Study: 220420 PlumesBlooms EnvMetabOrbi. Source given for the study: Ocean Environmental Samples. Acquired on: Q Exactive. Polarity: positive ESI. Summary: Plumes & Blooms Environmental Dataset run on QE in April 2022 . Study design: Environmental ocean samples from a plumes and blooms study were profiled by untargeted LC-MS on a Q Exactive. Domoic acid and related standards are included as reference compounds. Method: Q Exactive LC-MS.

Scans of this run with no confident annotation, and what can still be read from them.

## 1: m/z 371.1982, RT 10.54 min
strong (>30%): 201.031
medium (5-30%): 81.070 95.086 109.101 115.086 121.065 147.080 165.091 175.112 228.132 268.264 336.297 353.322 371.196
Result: Small ions: 165.091 C10H13O2+, 121.065 C8H9O+, 115.086 C5H11N2O+, 109.101 C8H13+, 95.086 C7H11+, 81.070 C6H9+.

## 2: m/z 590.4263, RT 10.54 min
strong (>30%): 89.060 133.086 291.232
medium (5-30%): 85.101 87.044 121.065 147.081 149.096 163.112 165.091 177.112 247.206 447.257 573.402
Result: [M+NH4]+ of C31H56O9; a weak lead is CCCCCCCCCc1ccc(OCCOCCOCCOCCOCCOCCOCCOCCO)cc1 or something close to it. Likely class: Phenol ethers. (p = 0.52).
Structure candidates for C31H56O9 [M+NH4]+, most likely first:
CCCCCCCCCc1ccc(OCCOCCOCCOCCOCCOCCOCCOCCO)cc1 0.30
CCCCCCC(C)(C)c1ccc(OCCOCCOCCOCCOCCOCCOCCOCCO)cc1 0.20
something else 0.50
Peaks:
85.101 C6H13+
87.044 C4H7O2+
121.065 C8H9O+
147.081 C10H11O+
149.096 C10H13O+
163.112 C11H15O+
165.091 C10H13O2+
247.206 C17H27O+
291.232 C19H31O2+
573.402 C31H57O9+ loss of NH3

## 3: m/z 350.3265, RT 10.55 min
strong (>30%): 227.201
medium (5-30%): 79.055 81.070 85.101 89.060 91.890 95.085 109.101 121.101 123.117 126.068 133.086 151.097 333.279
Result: Ion C19H44NO4+, likely [M+NH4]+ of C19H40O4; structure open.

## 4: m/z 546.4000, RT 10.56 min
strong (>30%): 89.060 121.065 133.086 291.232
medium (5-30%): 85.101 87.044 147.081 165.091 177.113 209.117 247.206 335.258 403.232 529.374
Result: [M+NH4]+ of C29H52O8; a weak lead is CCCCCCCCCc1ccc(OCCOCCOCCOCCOCCOCCOCCO)cc1 or something close to it. Likely class: Benzene and substituted derivatives. (p = 0.52).
Structure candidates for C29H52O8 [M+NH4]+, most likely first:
CCCCCCCCCc1ccc(OCCOCCOCCOCCOCCOCCOCCO)cc1 0.22
CCCCCCC(C)(C)c1ccc(OCCOCCOCCOCCOCCOCCOCCO)cc1 0.18
something else 0.60
Peaks:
85.101 C6H13+
87.044 C4H7O2+
121.065 C8H9O+
147.081 C10H11O+
165.091 C10H13O2+
209.117 C12H17O3+
247.206 C17H27O+
291.232 C19H31O2+
403.232 C20H35O8+ loss of C9H21N
529.374 C29H53O8+ loss of NH3

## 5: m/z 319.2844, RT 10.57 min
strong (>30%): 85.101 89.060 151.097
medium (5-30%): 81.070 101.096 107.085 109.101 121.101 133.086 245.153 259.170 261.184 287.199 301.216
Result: Likely Triethylene Glycol Monododecyl Ether, CCCCCCCCCCCCOCCOCCOCCO or a close isomer (C18H38O4, [M+H]+). Likely class: Organooxygen compounds. (p = 0.84).
Structure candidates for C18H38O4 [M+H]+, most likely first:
Triethylene Glycol Monododecyl Ether, CCCCCCCCCCCCOCCOCCOCCO 0.38
something else 0.62
Peaks:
81.070 C6H9+
85.101 C6H13+
101.096 C6H13O+
107.085 C8H11+
109.101 C8H13+
121.101 C9H13+ loss of C9H26O4
151.097 C6H15O4+ loss of C12H24

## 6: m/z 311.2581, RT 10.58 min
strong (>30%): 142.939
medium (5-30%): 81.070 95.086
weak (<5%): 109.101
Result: Small ions: 95.086 C7H11+, 81.070 C6H9+.

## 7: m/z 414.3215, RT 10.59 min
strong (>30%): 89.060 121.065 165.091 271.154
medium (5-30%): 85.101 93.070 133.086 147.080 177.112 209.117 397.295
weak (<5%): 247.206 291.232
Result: Ion C23H44NO5+, likely [M+NH4]+ of C23H40O5; structure open. (p = 1.00).
Structure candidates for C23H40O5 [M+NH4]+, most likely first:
CCCCCCC(C)(C)c1ccc(OCCOCCOCCOCCO)cc1 0.30
something else 0.70
Peaks:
85.101 C6H13+
93.070 C7H9+
121.065 C8H9O+
147.080 C10H11O+
165.091 C10H13O2+
209.117 C12H17O3+
271.154 C14H23O5+ loss of C9H21N
397.295 C23H41O5+ loss of NH3

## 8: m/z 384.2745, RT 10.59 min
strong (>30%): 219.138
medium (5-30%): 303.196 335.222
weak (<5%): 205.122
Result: Ion C21H38NO5+, likely [M+NH4]+ of C21H34O5; structure open. Some main peaks are unassigned, so the spectrum may be mixed.

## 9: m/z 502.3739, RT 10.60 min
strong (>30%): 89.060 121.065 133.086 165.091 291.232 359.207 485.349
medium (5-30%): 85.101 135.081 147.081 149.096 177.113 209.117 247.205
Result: [M+NH4]+ of C27H48O7; a weak lead is CCCCCCCCCc1ccc(OCCOCCOCCOCCOCCOCCO)cc1 or something close to it. Likely class: Benzene and substituted derivatives. (p = 0.51).
Structure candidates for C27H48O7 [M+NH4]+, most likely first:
CCCCCCC(C)(C)c1ccc(OCCOCCOCCOCCOCCOCCO)cc1 0.21
CCCCCCCCCc1ccc(OCCOCCOCCOCCOCCOCCO)cc1 0.14
something else 0.65
Peaks:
85.101 C6H13+
121.065 C8H9O+
135.081 C9H11O+
147.081 C10H11O+
149.096 C10H13O+
165.091 C10H13O2+
209.117 C12H17O3+
247.205 C17H27O+
359.207 C18H31O7+ loss of C9H21N
485.349 C27H49O7+ loss of NH3

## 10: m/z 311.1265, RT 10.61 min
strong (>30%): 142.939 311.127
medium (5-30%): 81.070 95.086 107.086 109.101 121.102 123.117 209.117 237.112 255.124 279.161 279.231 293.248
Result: Small ions: 123.117 C9H15+, 109.101 C8H13+, 107.086 C8H11+, 95.086 C7H11+, 81.070 C6H9+.

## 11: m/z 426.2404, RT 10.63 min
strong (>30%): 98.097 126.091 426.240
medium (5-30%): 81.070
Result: Ranked ion formulas (unconfirmed): C22H37NO5P+ (score 0.72, explains 100%); C27H33NNaO2+ (score 0.09, explains 100%). Top candidate: [M+H]+ of C22H36NO5P. Under C22H37NO5P+: main product ions: 126.091 C7H12NO+, 98.097 C6H12N+, 81.070 C6H9+.

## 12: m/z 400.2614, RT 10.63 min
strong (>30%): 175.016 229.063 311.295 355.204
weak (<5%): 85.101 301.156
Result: Neutral losses: C2H7N to 355.204. Ranked ion formulas (unconfirmed): C21H39NO4P+ (score 0.73, explains 95%). Under C21H39NO4P+: main product ions: 355.204 C19H32O4P+, 301.156 C15H26O4P+, 229.063 C10H14O4P+, 175.016 C6H8O4P+, 85.101 C6H13+.

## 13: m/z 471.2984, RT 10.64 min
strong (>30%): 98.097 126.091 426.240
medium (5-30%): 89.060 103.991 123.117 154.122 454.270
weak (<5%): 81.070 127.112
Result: Neutral losses: C2H7N to 426.240. Small ions: 154.122 C9H16NO+, 126.091 C7H12NO+, 123.117 C9H15+, 98.097 C6H12N+, 89.060 C4H9O2+. Ranked ion formulas (unconfirmed): C29H40N2NaO2+ (score 0.38, explains 87%); C25H44ClN2O4+ (score 0.13, explains 87%); C26H44KN2O3+ (score 0.11, explains 87%).

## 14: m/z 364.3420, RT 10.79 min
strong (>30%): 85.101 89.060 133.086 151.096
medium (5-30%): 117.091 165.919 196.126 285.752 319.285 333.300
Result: [M+NH4]+ of C20H42O4; a weak lead is 2-[2-(2-tetradecoxyethoxy)ethoxy]ethanol, CCCCCCCCCCCCCCOCCOCCOCCO or something close to it. (p = 0.52).
Structure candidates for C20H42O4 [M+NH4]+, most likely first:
2-[2-(2-tetradecoxyethoxy)ethoxy]ethanol, CCCCCCCCCCCCCCOCCOCCOCCO 0.35
something else 0.65
Peaks:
85.101 C6H13+
117.091 C6H13O2+
151.096 C6H15O4+
319.285 C18H39O4+ loss of C2H7N
333.300 C19H41O4+ loss of CH5N

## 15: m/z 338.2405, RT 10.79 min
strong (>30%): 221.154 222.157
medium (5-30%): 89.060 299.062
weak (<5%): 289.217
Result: Ion formula probably C20H33O4+. What was isolated is the M+1 isotope of that ion.
